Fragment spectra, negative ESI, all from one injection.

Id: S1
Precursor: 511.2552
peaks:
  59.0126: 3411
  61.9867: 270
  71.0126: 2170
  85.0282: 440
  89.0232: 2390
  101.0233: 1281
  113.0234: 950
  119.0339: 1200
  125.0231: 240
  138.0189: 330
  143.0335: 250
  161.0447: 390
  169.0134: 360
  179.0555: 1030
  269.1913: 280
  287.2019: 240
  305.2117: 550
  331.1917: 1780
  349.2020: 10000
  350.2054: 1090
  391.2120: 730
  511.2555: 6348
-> Neutral losses: C6H10O5 to 349.2020, C6H12O6 to 331.1917. Formula: undetermined. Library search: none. Energy setting: 27.5.

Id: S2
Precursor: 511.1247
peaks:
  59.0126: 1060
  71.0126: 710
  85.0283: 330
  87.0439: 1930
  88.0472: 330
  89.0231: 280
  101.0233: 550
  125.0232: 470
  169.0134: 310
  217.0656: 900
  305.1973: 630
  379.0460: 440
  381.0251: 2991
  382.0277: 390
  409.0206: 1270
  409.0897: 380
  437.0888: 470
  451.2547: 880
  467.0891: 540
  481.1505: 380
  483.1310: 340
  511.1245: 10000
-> Neutral losses: CO to 483.1310. Formula: undetermined. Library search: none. Energy setting: 27.5.

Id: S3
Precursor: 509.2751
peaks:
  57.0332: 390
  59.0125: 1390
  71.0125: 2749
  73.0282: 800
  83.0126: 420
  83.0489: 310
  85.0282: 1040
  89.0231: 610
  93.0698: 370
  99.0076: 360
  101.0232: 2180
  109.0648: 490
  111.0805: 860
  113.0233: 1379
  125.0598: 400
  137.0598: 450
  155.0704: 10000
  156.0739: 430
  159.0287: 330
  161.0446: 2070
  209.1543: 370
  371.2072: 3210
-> The ion is C27H41O9-. Energy setting: 27.5.

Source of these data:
Organism listed for the study: Triadica sebifera
MS platform: Q Exactive
Study: Reference metabolome of Triadica sebifera, several tissues, redundant spectra removed
